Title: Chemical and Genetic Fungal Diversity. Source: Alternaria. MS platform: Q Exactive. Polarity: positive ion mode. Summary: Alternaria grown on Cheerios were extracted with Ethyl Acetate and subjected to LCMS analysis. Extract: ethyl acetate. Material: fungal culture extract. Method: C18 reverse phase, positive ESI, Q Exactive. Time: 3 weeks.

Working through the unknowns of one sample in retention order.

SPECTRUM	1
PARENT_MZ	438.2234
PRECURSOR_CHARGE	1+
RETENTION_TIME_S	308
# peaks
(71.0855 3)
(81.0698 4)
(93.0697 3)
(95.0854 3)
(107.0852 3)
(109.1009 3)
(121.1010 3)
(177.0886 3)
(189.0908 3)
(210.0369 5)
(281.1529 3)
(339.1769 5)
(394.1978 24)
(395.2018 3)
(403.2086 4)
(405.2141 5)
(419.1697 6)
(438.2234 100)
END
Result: Ion C24H33NNaO5+, likely [M+Na]+ of C24H33NO5; structure open. This scan alone may not settle the call. (p = 0.86).
Assigned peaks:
- 71.0855: C5H11+
- 81.0698: C6H9+
- 93.0697: C7H9+
- 95.0854: C7H11+
- 107.0852: C8H11+
- 109.1009: C8H13+
- 121.1010: C9H13+
- 177.0886: C9H14NaO2+
- 189.0908: C12H13O2+
- 210.0369: C7H9NNaO5+
- 281.1529: C19H21O2+ loss of C5H12NNaO3
- 394.1978: C22H29NNaO4+ loss of C2H4O
- 438.2234: C24H33NNaO5+ (precursor)

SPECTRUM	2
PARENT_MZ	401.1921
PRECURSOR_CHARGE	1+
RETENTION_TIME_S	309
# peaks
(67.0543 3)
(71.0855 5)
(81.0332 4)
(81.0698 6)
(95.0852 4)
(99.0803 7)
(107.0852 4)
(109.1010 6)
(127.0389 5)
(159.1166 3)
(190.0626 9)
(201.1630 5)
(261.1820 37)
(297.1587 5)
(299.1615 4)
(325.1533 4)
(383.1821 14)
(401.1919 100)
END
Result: Ion C21H30NaO6+, likely [M+Na]+ of C21H30O6; structure open. (p = 0.84).
Assigned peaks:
- 67.0543: C5H7+
- 71.0855: C5H11+
- 81.0332: C5H5O+
- 81.0698: C6H9+
- 95.0852: C7H11+
- 99.0803: C6H11O+
- 107.0852: C8H11+
- 109.1010: C8H13+
- 127.0389: C6H7O3+
- 159.1166: C12H15+
- 190.0626: C11H10O3+•
- 201.1630: C15H21+
- 261.1820: C15H26NaO2+ loss of C6H4O4
- 299.1615: C17H24NaO3+ loss of C4H6O3
- 383.1821: C21H28NaO5+ loss of H2O
- 401.1919: C21H30NaO6+ (precursor)

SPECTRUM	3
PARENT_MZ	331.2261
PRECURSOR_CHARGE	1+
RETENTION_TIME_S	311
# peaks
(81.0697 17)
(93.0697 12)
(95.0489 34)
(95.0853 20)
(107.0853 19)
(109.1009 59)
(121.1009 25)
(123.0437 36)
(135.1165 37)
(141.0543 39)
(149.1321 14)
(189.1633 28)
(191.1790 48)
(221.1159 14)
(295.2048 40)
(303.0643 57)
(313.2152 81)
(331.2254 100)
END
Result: Ion C21H31O3+, likely [M+H]+ of C21H30O3; structure open. Likely class: Prenol lipids. (p = 0.88).
Assigned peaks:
- 81.0697: C6H9+
- 93.0697: C7H9+
- 95.0489: C6H7O+
- 95.0853: C7H11+
- 107.0853: C8H11+
- 109.1009: C8H13+
- 121.1009: C9H13+
- 123.0437: C7H7O2+
- 135.1165: C10H15+ loss of C11H16O3
- 141.0543: C7H9O3+ loss of C14H22
- 149.1321: C11H17+ loss of C10H14O3
- 189.1633: C14H21+ loss of C7H10O3
- 191.1790: C14H23+ loss of C7H8O3
- 221.1159: C13H17O3+ loss of C8H14
- 295.2048: C21H27O+ loss of 2 H2O
- 313.2152: C21H29O2+ loss of H2O
- 331.2254: C21H31O3+ (precursor)

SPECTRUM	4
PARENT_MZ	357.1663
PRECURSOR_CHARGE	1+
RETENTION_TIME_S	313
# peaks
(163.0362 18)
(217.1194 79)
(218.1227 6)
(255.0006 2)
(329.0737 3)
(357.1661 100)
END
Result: Ion C19H26NaO5+, likely [M+Na]+ of C19H26O5; structure open. (p = 0.89).
Assigned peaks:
- 163.0362: C7H8NaO3+ loss of C12H18O2
- 217.1194: C12H18NaO2+ loss of C7H8O3
- 357.1661: C19H26NaO5+ (precursor)

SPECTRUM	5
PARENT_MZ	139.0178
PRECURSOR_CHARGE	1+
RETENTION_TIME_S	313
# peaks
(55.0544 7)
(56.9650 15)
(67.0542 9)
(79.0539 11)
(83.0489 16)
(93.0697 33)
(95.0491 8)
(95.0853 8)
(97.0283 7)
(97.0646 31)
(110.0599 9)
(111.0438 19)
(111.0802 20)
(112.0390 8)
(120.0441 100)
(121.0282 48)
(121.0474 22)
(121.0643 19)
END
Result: Reads as calcium adduct ion (CaC4H7N2O+). This scan alone may not settle the call. (p = 0.77)

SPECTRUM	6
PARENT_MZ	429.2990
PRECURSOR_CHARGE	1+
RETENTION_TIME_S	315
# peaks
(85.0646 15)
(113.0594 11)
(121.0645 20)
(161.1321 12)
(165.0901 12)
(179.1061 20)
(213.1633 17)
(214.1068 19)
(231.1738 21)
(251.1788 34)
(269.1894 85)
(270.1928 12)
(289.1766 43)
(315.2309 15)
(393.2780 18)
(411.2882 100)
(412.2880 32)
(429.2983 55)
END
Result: Ion C27H41O4+, likely [M+H]+ of C27H40O4; structure open. (p = 0.80).
Assigned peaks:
- 85.0646: C5H9O+
- 113.0594: C6H9O2+
- 121.0645: C8H9O+
- 161.1321: C12H17+
- 165.0901: C10H13O2+
- 179.1061: C11H15O2+
- 213.1633: C16H21+
- 231.1738: C16H23O+ loss of C11H18O3
- 251.1788: C19H23+ loss of C8H18O4
- 269.1894: C19H25O+ loss of C8H16O3
- 315.2309: C21H31O2+ loss of C6H10O2
- 393.2780: C27H37O2+ loss of 2 H2O
- 411.2882: C27H39O3+ loss of H2O
- 429.2983: C27H41O4+ (precursor)

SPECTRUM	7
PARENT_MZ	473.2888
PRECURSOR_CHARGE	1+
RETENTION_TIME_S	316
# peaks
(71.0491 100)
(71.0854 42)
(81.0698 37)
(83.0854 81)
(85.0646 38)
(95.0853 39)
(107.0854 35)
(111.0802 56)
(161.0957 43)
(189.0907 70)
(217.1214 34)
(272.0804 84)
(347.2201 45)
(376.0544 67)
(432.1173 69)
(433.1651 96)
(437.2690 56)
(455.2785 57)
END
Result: Losses from the precursor: H2O to 455.2785, 2 H2O to 437.2690. Fragments with one fitting formula: 111.0802 C7H11O+, 107.0854 C8H11+, 95.0853 C7H11+, 85.0646 C5H9O+, 83.0854 C6H11+, 81.0698 C6H9+, 71.0854 C5H11+, 71.0491 C4H7O+.

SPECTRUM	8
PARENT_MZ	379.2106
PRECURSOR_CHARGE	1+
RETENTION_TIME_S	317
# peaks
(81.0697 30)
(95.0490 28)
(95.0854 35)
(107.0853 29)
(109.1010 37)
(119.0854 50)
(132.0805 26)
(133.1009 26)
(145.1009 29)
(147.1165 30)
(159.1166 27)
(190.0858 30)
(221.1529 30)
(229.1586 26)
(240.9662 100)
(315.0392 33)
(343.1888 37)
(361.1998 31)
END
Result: Composition C21H31O6+; not identified further. (p = 0.99).
Assigned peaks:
- 81.0697: C6H9+
- 95.0490: C6H7O+
- 95.0854: C7H11+
- 107.0853: C8H11+
- 109.1010: C8H13+
- 119.0854: C9H11+
- 133.1009: C10H13+
- 145.1009: C11H13+
- 147.1165: C11H15+
- 159.1166: C12H15+
- 221.1529: C14H21O2+ loss of C7H10O4
- 229.1586: C16H21O+ loss of C5H10O5
- 343.1888: C21H27O4+ loss of 2 H2O
- 361.1998: C21H29O5+ loss of H2O

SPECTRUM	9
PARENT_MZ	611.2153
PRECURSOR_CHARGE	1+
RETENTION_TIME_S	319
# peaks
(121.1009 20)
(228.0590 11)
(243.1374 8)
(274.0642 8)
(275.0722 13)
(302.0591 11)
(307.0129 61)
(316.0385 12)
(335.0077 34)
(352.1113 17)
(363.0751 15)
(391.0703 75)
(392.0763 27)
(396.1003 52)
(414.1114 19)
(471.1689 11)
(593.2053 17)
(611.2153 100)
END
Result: Losses from the precursor: H2O to 593.2053. Fragments with one fitting formula: 121.1009 C9H13+. Tentative formulas, best first: C30H35N4O8S+ (score 0.21, explains 97%).

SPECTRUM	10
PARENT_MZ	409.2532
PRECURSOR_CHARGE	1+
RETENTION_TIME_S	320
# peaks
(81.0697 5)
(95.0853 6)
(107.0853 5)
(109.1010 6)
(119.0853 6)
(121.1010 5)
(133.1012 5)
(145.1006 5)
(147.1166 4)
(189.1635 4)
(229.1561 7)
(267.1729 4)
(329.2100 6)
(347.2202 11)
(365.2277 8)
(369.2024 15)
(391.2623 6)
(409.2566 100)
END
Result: Ion formula probably C21H38NaO6+. This scan alone may not settle the call. (p = 0.68).
Assigned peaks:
- 81.0697: C6H9+
- 95.0853: C7H11+
- 107.0853: C8H11+
- 109.1010: C8H13+
- 119.0853: C9H11+
- 121.1010: C9H13+
- 133.1012: C10H13+
- 145.1006: C11H13+
- 147.1166: C11H15+
- 189.1635: C14H21+
- 229.1561: C14H22NaO+ loss of C7H16O5
- 267.1729: C19H23O+ loss of C2H15NaO5
- 409.2566: C21H38NaO6+ (precursor)

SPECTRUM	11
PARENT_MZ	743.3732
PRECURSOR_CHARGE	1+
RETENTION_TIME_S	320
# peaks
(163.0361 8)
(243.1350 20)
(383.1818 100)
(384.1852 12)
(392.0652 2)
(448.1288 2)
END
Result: Ion formula probably C42H56NaO10+. Likely class: Naphthopyrans. (p = 0.87).
Assigned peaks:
- 163.0361: C7H8NaO3+
- 243.1350: C14H20NaO2+
- 383.1818: C21H28NaO5+

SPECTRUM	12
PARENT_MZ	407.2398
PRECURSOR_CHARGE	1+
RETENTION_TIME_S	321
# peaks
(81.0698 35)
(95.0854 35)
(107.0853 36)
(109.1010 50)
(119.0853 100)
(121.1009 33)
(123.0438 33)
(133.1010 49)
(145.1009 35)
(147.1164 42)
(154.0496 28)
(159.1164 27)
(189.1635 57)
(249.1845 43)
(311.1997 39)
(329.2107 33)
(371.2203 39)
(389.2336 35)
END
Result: Fragments with one fitting formula: 159.1164 C12H15+, 154.0496 C7H8NO3+, 147.1164 C11H15+, 145.1009 C11H13+, 133.1010 C10H13+, 123.0438 C7H7O2+, 121.1009 C9H13+, 119.0853 C9H11+, 109.1010 C8H13+, 107.0853 C8H11+, 95.0854 C7H11+, 81.0698 C6H9+.

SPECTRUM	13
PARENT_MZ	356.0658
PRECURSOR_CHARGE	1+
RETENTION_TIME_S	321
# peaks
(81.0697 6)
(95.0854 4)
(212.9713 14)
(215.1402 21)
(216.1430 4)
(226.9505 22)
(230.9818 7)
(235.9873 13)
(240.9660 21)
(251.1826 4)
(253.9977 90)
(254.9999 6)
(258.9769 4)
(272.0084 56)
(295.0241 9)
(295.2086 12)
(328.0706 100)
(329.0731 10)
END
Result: Losses from the precursor: CO to 328.0706. Fragments with one fitting formula: 81.0697 C6H9+.

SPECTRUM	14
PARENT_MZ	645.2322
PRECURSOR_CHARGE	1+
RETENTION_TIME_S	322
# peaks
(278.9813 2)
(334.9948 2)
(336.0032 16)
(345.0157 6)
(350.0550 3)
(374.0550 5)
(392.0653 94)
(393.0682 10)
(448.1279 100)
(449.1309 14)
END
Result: Ion formula probably C33H39O13+. The selected precursor is its M+2 isotope peak.

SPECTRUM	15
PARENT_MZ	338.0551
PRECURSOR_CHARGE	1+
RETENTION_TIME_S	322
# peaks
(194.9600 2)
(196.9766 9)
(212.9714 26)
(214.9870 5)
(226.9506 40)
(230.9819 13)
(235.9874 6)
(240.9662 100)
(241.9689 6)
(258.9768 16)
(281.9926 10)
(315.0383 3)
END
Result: Likely inorganic or metal-containing ion. (p = 0.80)

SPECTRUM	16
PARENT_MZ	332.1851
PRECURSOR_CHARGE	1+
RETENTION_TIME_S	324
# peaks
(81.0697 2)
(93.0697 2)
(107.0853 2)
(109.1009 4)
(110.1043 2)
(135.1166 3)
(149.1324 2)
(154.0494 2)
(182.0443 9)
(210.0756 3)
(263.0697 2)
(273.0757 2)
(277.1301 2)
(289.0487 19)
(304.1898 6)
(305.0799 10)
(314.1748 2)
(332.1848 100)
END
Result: Composition C19H26NO4+; not identified further.

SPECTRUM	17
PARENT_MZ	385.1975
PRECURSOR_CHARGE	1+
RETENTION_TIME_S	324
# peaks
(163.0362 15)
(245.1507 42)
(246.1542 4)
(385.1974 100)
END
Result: Ion C21H30NaO5+, likely [M+Na]+ of C21H30O5; structure open. (p = 0.72).
Assigned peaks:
- 163.0362: C7H8NaO3+
- 245.1507: C14H22NaO2+ loss of C7H8O3
- 385.1974: C21H30NaO5+ (precursor)
Possible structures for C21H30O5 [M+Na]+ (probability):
- Talarolutin A, CC1CC(=O)C2=C(O1)OC1(C)CCC3C(C)(C)C(O)CC(=O)C3(C)C1C2 (6%)
- CC1CC(=O)C2=C(O1)OC1(C)CCC3(O)C(C)(C)CCC(=O)C3(C)C1C2 (4%)
- something else (90%)

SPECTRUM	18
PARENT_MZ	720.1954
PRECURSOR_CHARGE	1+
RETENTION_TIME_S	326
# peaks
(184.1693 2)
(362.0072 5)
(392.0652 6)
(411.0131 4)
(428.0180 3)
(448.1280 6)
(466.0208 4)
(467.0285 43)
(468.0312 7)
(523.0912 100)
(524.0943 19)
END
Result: Not annotated.

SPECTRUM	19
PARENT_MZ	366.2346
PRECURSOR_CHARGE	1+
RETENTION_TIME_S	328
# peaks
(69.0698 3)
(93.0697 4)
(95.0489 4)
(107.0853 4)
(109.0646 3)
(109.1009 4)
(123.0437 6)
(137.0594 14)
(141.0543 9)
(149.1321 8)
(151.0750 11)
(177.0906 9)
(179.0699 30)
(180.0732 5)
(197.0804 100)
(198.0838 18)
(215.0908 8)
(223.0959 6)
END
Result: Ion C21H33O5+, likely [M+H]+ of C21H32O5; structure open. The selected precursor is its M+1 isotope peak. (p = 0.88)

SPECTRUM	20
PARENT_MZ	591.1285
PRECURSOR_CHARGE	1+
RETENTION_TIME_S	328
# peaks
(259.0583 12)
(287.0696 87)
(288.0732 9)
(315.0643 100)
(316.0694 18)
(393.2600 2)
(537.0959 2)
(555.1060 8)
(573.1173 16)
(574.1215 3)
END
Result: Ion C34H23O10+, likely [M+H]+ of C34H22O10; structure open. (p = 0.74).
Assigned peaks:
- 287.0696: C19H11O3+
- 315.0643: C20H11O4+
- 555.1060: C34H19O8+ loss of 2 H2O
- 573.1173: C34H21O9+ loss of H2O

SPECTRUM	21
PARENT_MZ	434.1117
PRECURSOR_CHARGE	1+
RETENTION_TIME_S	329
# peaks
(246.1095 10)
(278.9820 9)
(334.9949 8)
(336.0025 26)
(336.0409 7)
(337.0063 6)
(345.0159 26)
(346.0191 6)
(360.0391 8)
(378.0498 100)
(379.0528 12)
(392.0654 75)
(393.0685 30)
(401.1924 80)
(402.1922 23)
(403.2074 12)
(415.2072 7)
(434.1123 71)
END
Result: Losses from the precursor: C3H6 to 392.0654, C4H8 to 378.0498.

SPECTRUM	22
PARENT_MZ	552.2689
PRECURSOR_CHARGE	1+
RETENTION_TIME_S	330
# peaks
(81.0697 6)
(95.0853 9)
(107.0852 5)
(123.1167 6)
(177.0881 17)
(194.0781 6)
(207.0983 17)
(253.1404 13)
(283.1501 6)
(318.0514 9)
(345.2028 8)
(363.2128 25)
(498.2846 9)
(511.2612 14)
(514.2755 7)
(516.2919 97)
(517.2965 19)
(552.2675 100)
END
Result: Ion formula probably C26H44NNaO8P+. Another ion of the same compound would help confirm this.

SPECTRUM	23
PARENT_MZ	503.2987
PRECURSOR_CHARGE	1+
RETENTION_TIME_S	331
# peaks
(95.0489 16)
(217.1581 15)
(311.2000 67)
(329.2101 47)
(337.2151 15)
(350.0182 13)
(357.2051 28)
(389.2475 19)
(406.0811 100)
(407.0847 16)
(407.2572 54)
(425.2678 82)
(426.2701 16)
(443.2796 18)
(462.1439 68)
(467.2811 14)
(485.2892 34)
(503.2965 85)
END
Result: Ion C29H43O7+, likely [M+H]+ of C29H42O7; structure open. (p = 0.77).
Assigned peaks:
- 95.0489: C6H7O+
- 217.1581: C15H21O+
- 311.2000: C21H27O2+ loss of C8H16O5
- 329.2101: C21H29O3+ loss of C8H14O4
- 337.2151: C23H29O2+ loss of C6H14O5
- 357.2051: C22H29O4+ loss of C7H14O3
- 389.2475: C27H33O2+ loss of C2H10O5
- 407.2572: C27H35O3+ loss of C2H8O4
- 425.2678: C27H37O4+ loss of C2H6O3
- 443.2796: C27H39O5+ loss of C2H4O2
- 485.2892: C29H41O6+ loss of H2O
- 503.2965: C29H43O7+ (precursor)
Possible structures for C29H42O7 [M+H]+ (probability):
- C=C1CCC2(OC1)OC1CC3C4CC=C5CC(OC(C)=O)C(O)C(O)C5(C)C4CC(O)C3(C)C1C2C (10%)
- something else (90%)

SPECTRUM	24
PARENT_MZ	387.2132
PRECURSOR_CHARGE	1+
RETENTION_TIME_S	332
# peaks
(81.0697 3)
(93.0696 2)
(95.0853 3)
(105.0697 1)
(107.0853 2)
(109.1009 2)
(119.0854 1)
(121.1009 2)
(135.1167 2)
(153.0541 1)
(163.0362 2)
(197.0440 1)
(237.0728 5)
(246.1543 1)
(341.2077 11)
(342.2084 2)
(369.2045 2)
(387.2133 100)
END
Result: Ion C21H32NaO5+, likely [M+Na]+ of C21H32O5; structure open. This scan alone may not settle the call. (p = 0.88).
Assigned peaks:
- 81.0697: C6H9+
- 93.0696: C7H9+
- 95.0853: C7H11+
- 105.0697: C8H9+
- 107.0853: C8H11+
- 109.1009: C8H13+
- 119.0854: C9H11+
- 121.1009: C9H13+
- 135.1167: C10H15+
- 153.0541: C8H9O3+
- 163.0362: C7H8NaO3+
- 197.0440: C9H9O5+ loss of C12H23Na
- 237.0728: C10H14NaO5+ loss of C11H18
- 341.2077: C20H30NaO3+ loss of CH2O2
- 387.2133: C21H32NaO5+ (precursor)
Possible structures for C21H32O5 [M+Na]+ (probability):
- CC(C)=CCCC(C)=CC1CC(C)(O)C(CC2=C(O)CCC(O)C2=O)O1 (6%)
- Galbonolide B, C=C1C=C(C)C(CC)OC(=O)C(C)C(=O)C(O)(CO)CC(C)=CC(C)C1 (5%)
- something else (89%)

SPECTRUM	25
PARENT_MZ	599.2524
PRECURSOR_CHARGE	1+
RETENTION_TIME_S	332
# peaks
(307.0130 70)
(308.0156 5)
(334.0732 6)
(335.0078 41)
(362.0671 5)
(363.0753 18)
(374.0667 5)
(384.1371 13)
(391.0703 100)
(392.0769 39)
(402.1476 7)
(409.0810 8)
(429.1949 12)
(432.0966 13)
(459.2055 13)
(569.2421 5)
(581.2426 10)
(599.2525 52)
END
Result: Losses from the precursor: H2O to 581.2426. Tentative formulas, best first: C30H39N4O7S+ (score 0.11, explains 100%).
